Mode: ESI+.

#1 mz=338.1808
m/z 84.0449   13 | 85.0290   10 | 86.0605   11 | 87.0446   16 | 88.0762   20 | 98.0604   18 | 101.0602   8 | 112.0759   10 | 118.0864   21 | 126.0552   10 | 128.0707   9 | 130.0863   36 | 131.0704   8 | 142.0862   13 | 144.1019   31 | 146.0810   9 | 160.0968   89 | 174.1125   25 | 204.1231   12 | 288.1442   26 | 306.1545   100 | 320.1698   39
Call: Mass differences fit CH4O to 306.1545. Fragments with one fitting formula: 174.1125 C8H16NO3+, 160.0968 C7H14NO3+, 146.0810 C6H12NO3+, 144.1019 C7H14NO2+, 142.0862 C7H12NO2+, 131.0704 C6H11O3+, 130.0863 C6H12NO2+, 128.0707 C6H10NO2+, 126.0552 C6H8NO2+, 118.0864 C5H12NO2+, 112.0759 C6H10NO+, 101.0602 C5H9O2+, 98.0604 C5H8NO+, 88.0762 C4H10NO+, 87.0446 C4H7O2+, 86.0605 C4H8NO+, 85.0290 C4H5O2+, 84.0449 C4H6NO+. Formula: undetermined. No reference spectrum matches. tR 1.1 min.

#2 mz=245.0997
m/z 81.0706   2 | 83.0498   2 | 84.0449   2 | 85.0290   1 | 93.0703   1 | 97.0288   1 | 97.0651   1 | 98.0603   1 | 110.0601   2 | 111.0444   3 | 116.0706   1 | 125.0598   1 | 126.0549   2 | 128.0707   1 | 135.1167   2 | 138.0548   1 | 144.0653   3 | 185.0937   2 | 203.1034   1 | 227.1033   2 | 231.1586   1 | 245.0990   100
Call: Likely formula C9H18O6 ([M+Na]+, ion C9H18NaO6+). tR 1.1 min.

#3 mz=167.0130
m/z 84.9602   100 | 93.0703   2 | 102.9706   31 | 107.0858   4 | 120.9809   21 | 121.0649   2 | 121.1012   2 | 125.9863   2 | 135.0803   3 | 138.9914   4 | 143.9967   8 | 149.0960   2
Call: Reads as inorganic or metal-containing ion. tR 1.1 min.

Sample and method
Study organism: Microbiota
MS platform: Q Exactive
Sample: material: coral reef dissolved organic matter; method: Q Exactive
Dataset: 190325 TX CU18 MCSMAC MeOH H20 FA
